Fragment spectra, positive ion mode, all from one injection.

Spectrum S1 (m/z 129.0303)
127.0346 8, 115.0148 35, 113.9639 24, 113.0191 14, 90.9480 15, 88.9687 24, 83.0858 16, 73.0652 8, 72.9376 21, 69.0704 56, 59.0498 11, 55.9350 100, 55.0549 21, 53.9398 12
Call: Unknown. Elutes at 28.4 min.

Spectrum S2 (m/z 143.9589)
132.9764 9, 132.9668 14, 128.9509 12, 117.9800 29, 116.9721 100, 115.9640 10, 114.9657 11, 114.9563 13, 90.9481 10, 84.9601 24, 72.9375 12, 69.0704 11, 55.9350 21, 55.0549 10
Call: Likely inorganic or metal-containing ion. Elutes at 28.5 min.

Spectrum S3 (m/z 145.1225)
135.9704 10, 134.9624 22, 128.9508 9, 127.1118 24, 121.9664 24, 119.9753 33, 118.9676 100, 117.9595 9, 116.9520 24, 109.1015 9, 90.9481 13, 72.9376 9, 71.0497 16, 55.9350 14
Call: C8H17O2+; most likely C8H16O2 as [M+H]+. No structure assigned. Some main peaks are unassigned, so the spectrum may be mixed. Elutes at 28.6 min.

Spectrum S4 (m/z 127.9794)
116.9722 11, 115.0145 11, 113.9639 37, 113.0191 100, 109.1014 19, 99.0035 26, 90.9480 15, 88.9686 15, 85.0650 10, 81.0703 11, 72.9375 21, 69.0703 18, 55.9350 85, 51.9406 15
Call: Probably not a sample metabolite as such: iron adduct ion, FeC3H6NO+. Elutes at 28.4 min.

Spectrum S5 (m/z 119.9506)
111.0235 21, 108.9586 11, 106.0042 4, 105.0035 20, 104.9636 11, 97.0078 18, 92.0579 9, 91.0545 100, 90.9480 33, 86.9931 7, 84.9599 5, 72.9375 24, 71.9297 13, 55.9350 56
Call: Probably not a sample metabolite as such: iron adduct ion, FeCH4O3+. Elutes at 28.5 min.

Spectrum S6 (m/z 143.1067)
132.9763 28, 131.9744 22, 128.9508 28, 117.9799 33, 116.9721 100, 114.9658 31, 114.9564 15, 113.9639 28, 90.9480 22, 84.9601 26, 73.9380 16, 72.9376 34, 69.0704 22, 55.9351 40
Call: C8H15O2+; most likely C8H14O2 as [M+H]+. No structure assigned. Some main peaks are unassigned, so the spectrum may be mixed. Elutes at 28.7 min.

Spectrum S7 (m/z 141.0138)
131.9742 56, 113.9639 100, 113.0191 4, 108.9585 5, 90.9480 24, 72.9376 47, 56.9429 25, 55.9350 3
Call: Likely inorganic or metal-containing ion. Elutes at 28.7 min.

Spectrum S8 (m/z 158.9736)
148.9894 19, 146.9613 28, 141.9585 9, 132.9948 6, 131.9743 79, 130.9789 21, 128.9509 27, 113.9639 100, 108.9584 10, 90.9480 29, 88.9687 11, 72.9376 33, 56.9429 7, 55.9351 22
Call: Likely inorganic or metal-containing ion. Elutes at 28.7 min.

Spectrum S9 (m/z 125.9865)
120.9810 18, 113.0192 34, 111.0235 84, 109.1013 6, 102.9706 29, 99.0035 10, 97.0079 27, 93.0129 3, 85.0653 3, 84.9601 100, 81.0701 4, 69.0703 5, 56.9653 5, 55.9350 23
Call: No confident match or formula. Elutes at 28.5 min.

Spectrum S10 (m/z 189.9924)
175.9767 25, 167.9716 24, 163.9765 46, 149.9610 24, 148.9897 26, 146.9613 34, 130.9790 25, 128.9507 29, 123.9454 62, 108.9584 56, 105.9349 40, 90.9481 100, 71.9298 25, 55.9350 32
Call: Likely inorganic or metal-containing ion. Elutes at 28.5 min.

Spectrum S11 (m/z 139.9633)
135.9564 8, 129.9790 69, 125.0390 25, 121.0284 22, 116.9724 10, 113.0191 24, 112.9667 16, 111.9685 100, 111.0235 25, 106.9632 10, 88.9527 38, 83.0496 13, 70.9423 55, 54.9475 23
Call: Precursor loses CO to 111.9685. Elutes at 28.5 min.

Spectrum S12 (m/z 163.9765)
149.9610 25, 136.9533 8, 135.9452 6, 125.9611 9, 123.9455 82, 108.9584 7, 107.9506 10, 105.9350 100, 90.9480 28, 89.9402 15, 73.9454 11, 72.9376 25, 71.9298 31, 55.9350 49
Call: Likely inorganic or metal-containing ion. Elutes at 28.4 min.

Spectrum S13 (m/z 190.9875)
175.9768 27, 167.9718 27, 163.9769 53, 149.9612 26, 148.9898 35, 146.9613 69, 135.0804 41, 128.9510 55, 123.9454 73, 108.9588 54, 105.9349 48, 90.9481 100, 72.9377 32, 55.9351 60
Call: Likely inorganic or metal-containing ion. Elutes at 28.5 min.

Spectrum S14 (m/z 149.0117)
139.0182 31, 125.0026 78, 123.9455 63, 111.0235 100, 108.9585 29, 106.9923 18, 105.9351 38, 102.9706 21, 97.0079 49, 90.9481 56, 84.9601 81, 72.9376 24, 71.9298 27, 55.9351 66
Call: Precursor loses C2H6O to 102.9706. Elutes at 28.4 min.

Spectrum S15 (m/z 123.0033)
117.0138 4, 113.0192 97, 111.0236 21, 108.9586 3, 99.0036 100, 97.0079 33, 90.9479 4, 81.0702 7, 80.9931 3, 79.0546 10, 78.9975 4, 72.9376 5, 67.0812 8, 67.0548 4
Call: No confident match or formula. Elutes at 28.4 min.

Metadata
Source: Pavona decussata
Acquired on: ThermoTM Q-ExactiveTM mass spectrometer
Preparation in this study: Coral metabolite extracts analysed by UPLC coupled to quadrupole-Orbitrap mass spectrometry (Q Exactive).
Material: coral
Study: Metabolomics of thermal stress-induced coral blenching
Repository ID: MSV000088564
